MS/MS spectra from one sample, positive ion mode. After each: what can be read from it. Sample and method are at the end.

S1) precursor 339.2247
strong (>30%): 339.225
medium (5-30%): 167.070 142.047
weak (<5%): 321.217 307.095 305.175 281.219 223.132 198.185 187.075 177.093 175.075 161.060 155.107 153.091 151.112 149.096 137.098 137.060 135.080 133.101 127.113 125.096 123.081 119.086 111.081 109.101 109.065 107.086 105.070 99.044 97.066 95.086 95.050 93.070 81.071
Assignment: Tentatively 2-[2-(decanoylamino)ethyl-(2-hydroxyethyl)amino]acetic acid, CCCCCCCCCC(=O)NCCN(CCO)CC(=O)O (C16H32N2O4, [M+Na]+). This ion alone may not settle the call. Observed at 3.6 min.
Annotated peaks: 93.070 C7H9+; 95.050 C6H7O+; 95.086 C7H11+; 99.044 C5H7O2+; 105.070 C8H9+; 107.086 C8H11+; 109.065 C7H9O+; 109.101 C8H13+; 111.081 C7H11O+; 119.086 C9H11+; 123.081 C8H11O+; 125.096 C8H13O+; 133.101 C10H13+; 135.080 C9H11O+; 137.060 C8H9O2+; 142.047 C4H9NNaO3+; 149.096 C10H13O+; 151.112 C10H15O+; 153.091 C9H13O2+; 155.107 C9H15O2+; 161.060 C10H9O2+; 167.070 C9H11O3+; 175.075 C11H11O2+; 198.185 C12H24NO+; 223.132 C13H19O3+; 281.219 C14H30N2NaO2+ (loss of C2H2O2); 339.225 C16H32N2NaO4+ precursor

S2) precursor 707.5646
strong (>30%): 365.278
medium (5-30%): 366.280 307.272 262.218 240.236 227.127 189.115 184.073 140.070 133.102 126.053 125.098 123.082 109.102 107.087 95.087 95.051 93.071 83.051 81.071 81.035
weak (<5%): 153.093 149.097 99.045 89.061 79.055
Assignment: Best ion formula, uncertain: C38H76N4NaO6+. Observed at 4.4 min.
Annotated peaks: 109.102 C8H13+; 126.053 C4H9NNaO2+; 133.102 C10H13+; 189.115 C12H15NO+•

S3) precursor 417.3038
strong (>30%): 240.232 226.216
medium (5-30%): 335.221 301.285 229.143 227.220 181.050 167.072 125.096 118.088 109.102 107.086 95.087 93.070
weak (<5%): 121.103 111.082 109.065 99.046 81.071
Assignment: By mass alone: 125.096 C8H13O+, 109.102 C8H13+, 107.086 C8H11+, 93.070 C7H9+. Observed at 4.5 min.

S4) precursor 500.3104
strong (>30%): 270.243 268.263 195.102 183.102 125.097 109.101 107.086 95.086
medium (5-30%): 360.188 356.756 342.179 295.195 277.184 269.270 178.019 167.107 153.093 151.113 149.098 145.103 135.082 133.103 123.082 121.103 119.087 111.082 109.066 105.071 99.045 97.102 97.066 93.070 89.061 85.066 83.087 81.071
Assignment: By mass alone: 167.107 C10H15O2+, 125.097 C8H13O+, 109.101 C8H13+, 107.086 C8H11+, 105.071 C8H9+, 95.086 C7H11+, 93.070 C7H9+. Observed at 4.9 min.

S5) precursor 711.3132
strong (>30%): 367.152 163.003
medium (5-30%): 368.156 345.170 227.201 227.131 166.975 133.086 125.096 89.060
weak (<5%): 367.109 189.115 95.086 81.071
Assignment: Best ion formula, uncertain: C40H48NaO10+. Observed at 5.0 min.
Annotated peaks: 81.071 C6H9+; 95.086 C7H11+; 125.096 C8H13O+; 227.201 C14H27O2+; 345.170 C20H25O5+; 367.152 C20H24NaO5+

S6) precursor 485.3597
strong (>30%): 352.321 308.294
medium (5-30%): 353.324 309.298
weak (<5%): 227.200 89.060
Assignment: Best ion formula, uncertain: C26H49N2O6+. Observed at 5.2 min.
Annotated peaks: 227.200 C14H27O2+; 308.294 C20H38NO+; 352.321 C22H42NO2+
Possible structures for C26H48N2O6 [M+H]+ (probability): 19% CCCCCCCCC=CCCCCCCCC(=O)N(CCO)CCN(CC(=O)O)CC(=O)O; 5% CCCCCCCCC=CCCCCCCCC(=O)NCCN(CCOCC(=O)O)CC(=O)O; 76% none of these

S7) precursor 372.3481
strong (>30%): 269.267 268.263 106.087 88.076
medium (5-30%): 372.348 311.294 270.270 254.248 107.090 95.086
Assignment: Tentatively N,N-bis(2-hydroxyethyl)octadecanamide, CCCCCCCCCCCCCCCCCC(=O)N(CCO)CCO or a related isomer (C22H45NO3, [M+H]+). Observed at 5.8 min.
Annotated peaks: 88.076 C4H10NO+; 95.086 C7H11+; 106.087 C4H12NO2+; 254.248 C16H32NO+; 268.263 C17H34NO+; 311.294 C20H39O2+ (loss of C2H7NO); 372.348 C22H46NO3+ precursor
Possible structures for C22H45NO3 [M+H]+ (probability): 67% N,N-bis(2-hydroxyethyl)octadecanamide, CCCCCCCCCCCCCCCCCC(=O)N(CCO)CCO; 33% none of these

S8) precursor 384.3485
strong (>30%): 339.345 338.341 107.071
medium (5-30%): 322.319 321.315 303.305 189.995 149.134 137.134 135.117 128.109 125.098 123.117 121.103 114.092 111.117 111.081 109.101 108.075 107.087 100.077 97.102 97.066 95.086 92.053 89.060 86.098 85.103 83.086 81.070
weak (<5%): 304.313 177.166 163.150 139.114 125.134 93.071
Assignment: Best ion formula, uncertain: C23H46NO3+. Observed at 5.9 min.
Annotated peaks: 81.070 C6H9+; 83.086 C6H11+; 95.086 C7H11+; 97.102 C7H13+; 107.071 C4H11O3+; 109.101 C8H13+; 111.081 C7H11O+; 111.117 C8H15+; 114.092 C6H12NO+; 123.117 C9H15+; 135.117 C10H15+; 303.305 C22H39+ (loss of CH7NO3); 321.315 C22H41O+ (loss of CH5NO2); 338.341 C22H44NO+ (loss of CH2O2)

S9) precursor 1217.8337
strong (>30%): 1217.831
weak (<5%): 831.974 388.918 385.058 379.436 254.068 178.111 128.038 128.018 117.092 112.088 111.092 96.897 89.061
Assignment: Best ion formula, uncertain: C60H122NaO22+. This ion alone may not settle the call. Observed at 6.2 min.

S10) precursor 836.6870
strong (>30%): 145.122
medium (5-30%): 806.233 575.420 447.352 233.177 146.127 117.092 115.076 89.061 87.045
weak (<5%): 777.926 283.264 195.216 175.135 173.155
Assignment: By mass alone: 145.122 C8H17O2+, 117.092 C6H13O2+. Observed at 6.8 min.

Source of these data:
Listed for the study as a whole: Homo sapiens, environmental samples
Instrument: Orbitrap (Q-Exactive)
Study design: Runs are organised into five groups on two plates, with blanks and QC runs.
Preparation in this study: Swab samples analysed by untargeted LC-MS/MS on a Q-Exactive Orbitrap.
Material: swab
